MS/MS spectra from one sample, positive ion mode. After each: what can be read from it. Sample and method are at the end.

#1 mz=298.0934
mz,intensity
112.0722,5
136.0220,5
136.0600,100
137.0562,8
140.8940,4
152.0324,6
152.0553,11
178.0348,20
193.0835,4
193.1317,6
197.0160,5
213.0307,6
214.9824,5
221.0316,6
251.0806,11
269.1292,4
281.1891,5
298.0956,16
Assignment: Unknown. It comes off at 62 s.

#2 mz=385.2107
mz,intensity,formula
86.0989,11,
107.0865,3,C8H11+
122.0604,5,C7H8NO+
124.0748,17,C7H10NO+
157.1344,5,
162.0904,5,C10H12NO+
167.0921,5,
172.1087,3,
179.0934,3,
180.1003,44,C10H14NO2+
181.1021,8,
260.1220,7,
262.1413,73,C15H20NO3+
263.1431,5,
335.0401,3,
339.1533,3,
383.1876,18,
385.2122,100,precursor
Assignment: Tentative composition C22H29N2O4+. A better scan would help confirm this. Confidence 0.79. It comes off at 130 s.

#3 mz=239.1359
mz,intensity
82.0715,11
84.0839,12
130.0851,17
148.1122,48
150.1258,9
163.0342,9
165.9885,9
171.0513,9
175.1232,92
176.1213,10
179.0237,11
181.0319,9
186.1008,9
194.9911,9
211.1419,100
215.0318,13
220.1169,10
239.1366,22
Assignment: No confident match or formula. It comes off at 88 s.

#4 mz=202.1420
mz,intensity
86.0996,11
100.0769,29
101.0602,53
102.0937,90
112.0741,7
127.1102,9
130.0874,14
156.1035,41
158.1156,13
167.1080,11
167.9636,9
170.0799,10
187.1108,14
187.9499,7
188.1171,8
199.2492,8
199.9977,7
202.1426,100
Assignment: No confident match or formula. It comes off at 120 s.

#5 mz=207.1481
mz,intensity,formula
84.9619,9,
91.0560,14,
98.9784,7,
118.0692,7,
128.0706,8,
130.0614,8,
130.9647,6,
143.9931,5,
147.0670,10,
156.0398,5,
163.0280,7,
181.0364,7,
188.0673,10,
189.0718,21,
190.1234,88,C12H16NO+ (NH3 lost)
194.9949,7,
202.9841,6,
207.1480,100,precursor
Assignment: C12H19N2O+; most likely C12H18N2O as [M+H]+. No structure assigned. A better scan would help confirm this. Confidence 0.88. It comes off at 64 s.

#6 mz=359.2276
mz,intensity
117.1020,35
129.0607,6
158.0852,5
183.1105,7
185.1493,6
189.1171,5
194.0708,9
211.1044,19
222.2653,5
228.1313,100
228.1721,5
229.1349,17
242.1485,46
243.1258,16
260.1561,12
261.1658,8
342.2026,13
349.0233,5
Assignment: The ion is C16H31N4O5+. A better scan would help confirm this. It comes off at 131 s.

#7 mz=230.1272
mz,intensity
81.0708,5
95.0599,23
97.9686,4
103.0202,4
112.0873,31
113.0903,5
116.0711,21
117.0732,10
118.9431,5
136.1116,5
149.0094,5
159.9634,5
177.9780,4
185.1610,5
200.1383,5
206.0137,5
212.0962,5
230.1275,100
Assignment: The ion is C13H16N3O+. A better scan would help confirm this. It comes off at 62 s.

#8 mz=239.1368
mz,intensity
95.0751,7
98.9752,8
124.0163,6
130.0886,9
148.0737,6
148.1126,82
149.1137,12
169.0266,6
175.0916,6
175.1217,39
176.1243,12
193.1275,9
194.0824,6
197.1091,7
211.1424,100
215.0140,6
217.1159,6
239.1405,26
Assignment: No annotation. It comes off at 92 s.

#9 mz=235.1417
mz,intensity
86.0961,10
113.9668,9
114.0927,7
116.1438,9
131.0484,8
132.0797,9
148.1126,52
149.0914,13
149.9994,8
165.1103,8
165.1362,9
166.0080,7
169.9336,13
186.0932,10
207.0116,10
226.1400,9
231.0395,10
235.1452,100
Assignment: Fragments with one fitting formula: 116.1438 C7H18N+, 86.0961 C5H12N+. Possible markers: 86.0961 (leucine or isoleucine immonium). It comes off at 128 s.

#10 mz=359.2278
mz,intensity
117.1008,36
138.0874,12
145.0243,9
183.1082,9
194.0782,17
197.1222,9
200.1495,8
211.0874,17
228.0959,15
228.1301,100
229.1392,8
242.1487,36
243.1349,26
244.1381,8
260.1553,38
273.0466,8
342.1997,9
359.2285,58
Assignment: The ion is C16H31N4O5+. A better scan would help confirm this. It comes off at 130 s.

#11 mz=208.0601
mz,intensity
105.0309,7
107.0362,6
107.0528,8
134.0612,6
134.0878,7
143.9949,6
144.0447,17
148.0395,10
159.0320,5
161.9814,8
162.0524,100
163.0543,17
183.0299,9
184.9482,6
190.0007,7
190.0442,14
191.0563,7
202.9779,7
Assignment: The ion is C10H10NO4+. A better scan would help confirm this. It comes off at 90 s.

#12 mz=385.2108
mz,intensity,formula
86.0976,27,
122.0610,7,C7H8NO+
124.0771,17,
134.0980,5,
147.1074,6,
180.1000,40,C10H14NO2+
181.1009,7,
185.1219,8,
213.1609,5,
242.1529,5,C16H20NO+
244.1572,6,
260.1267,27,C15H18NO3+
262.1408,100,C15H20NO3+
263.1471,6,
341.2177,5,
381.2275,6,
383.1945,40,
385.2105,98,precursor
Assignment: Tentative composition C22H29N2O4+. A better scan would help confirm this. Confidence 0.79. It comes off at 129 s.

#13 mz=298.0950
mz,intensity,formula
124.9916,7,
136.0597,100,
141.1026,8,C7H13N2O+
152.0581,17,
164.9356,7,
166.9103,9,
178.0385,13,
185.1327,9,
213.0108,14,
216.0093,9,
229.0786,7,
247.0374,12,
250.0830,10,
261.0432,10,
268.1539,8,
278.0651,12,
278.9720,8,
284.9859,10,
Assignment: [M+H]+ of C11H15N5O3S; best candidate, uncertain: 5'-methylthioadenosine, CSCC1OC(n2cnc3c(N)ncnc32)C(O)C1O. A better scan would help confirm this. Confidence 0.51. It comes off at 61 s.
Possible structures for C11H15N5O3S [M+H]+ (probability): 0.51 5'-methylthioadenosine, CSCC1OC(n2cnc3c(N)ncnc32)C(O)C1O; 0.11 CSC1C(O)C(CO)OC1n1cnc2c(N)ncnc21; 0.04 CC1(n2cnc3c(N)ncnc32)OC(CO)C(O)C1S; 0.34 other

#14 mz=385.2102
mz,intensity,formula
86.0997,4,
124.0745,17,C7H10NO+
125.0758,6,
138.0914,6,C8H12NO+
140.0618,3,
179.0923,3,
180.1001,36,C10H14NO2+
201.0021,3,
242.1137,5,
244.1311,4,C15H18NO2+
248.1240,3,
260.1233,10,
262.1079,3,
262.1428,100,C15H20NO3+
263.1436,14,
379.7302,3,
383.1934,10,
385.2083,67,precursor
Assignment: Tentative composition C22H29N2O4+. A better scan would help confirm this. Confidence 0.77. It comes off at 131 s.

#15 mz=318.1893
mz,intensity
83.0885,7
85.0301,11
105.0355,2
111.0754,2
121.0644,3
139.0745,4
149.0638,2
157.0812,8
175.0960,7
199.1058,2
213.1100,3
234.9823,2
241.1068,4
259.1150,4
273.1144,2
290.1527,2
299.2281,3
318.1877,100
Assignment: The ion is C15H28NO6+. A better scan would help confirm this. It comes off at 127 s.

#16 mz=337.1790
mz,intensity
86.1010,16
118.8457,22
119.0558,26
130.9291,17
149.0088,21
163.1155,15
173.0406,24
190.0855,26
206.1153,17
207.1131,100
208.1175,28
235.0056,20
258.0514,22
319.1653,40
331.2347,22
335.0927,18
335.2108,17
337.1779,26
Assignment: Neutral losses: H2O to 319.1653. Formula candidates: C14H29N2O5S+ 0.16. It comes off at 118 s.

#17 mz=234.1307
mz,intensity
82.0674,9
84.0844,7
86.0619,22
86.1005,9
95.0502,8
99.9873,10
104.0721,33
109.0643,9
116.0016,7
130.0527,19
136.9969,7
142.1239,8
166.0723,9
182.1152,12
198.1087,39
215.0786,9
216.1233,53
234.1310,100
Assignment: Neutral losses: 2 H2O to 198.1087. It comes off at 70 s.

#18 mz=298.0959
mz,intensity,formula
79.0224,3,
86.0984,5,
95.0912,5,
119.0324,4,
120.0662,7,C4H10NO3+
136.0606,100,C5H6N5+
137.0647,15,
178.0324,14,C9H8NOS+
233.0272,3,
234.0275,5,
236.9463,4,
239.1311,3,
240.1237,3,
250.9417,3,
251.1429,3,
256.0038,3,
269.1446,5,
298.0965,18,precursor
Assignment: Tentatively 5'-methylthioadenosine, CSCC1OC(n2cnc3c(N)ncnc32)C(O)C1O or a related isomer (C11H15N5O3S, [M+H]+). A better scan would help confirm this. Confidence 0.52. It comes off at 68 s.
Possible structures for C11H15N5O3S [M+H]+ (probability): 0.24 5'-methylthioadenosine, CSCC1OC(n2cnc3c(N)ncnc32)C(O)C1O; 0.08 CSC1C(O)C(CO)OC1n1cnc2c(N)ncnc21; 0.03 2-(6-aminopurin-9-yl)-5-(2-sulfanylethyl)oxolane-3,4-diol, Nc1ncnc2c1ncn2C1OC(CCS)C(O)C1O; 0.65 other

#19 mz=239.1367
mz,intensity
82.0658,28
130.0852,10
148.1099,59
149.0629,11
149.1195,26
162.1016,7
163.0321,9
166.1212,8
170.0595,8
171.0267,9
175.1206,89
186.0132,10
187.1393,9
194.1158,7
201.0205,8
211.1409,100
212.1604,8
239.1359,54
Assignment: Neutral losses: CO to 211.1409, CH2O2 + H2O to 175.1206. Fragments with one fitting formula: 82.0658 C5H8N+. It comes off at 90 s.

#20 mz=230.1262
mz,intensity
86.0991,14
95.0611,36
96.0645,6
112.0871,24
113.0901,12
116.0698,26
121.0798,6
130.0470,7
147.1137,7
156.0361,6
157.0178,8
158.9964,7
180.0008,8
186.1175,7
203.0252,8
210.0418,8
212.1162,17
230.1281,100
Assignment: Fragments with one fitting formula: 95.0611 C5H7N2+. Formula candidates: C8H16N5O3+ 0.21. It comes off at 61 s.

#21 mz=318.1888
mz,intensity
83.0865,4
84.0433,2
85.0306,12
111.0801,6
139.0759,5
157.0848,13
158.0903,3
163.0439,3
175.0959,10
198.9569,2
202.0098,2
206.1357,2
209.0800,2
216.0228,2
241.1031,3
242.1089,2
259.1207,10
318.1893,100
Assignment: The ion is C15H28NO6+. A better scan would help confirm this. It comes off at 126 s.

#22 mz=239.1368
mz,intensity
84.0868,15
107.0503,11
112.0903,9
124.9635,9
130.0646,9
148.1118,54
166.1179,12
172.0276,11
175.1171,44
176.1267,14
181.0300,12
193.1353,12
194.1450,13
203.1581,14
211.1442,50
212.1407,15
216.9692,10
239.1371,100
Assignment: Neutral losses: HCl to 203.1581. Fragments with one fitting formula: 148.1118 C10H14N+. It comes off at 89 s.

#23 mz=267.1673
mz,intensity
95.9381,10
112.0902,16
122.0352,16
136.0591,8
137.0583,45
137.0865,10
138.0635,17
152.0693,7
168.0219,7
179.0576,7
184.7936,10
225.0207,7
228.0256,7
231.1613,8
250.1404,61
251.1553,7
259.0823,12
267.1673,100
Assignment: Neutral losses: NH3 to 250.1404. It comes off at 63 s.

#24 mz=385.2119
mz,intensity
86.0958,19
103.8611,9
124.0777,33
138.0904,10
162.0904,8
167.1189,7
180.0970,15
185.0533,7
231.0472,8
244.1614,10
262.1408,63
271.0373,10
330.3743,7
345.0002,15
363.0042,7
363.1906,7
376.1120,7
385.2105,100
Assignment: Tentative composition C22H29N2O4+. It comes off at 133 s.

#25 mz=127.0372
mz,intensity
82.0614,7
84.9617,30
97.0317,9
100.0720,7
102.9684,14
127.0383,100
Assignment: Reads as inorganic or metal-containing ion. A better scan would help confirm this. Confidence 0.59. It comes off at 71 s.

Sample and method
Organism or sample type: Homo sapiens
Instrument: impact
Method: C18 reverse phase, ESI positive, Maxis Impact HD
Extract: ethanol-water (9:1)
Material: feces
Time: day 0
Clinical group: healthy
Data set: Malawi Legume Study
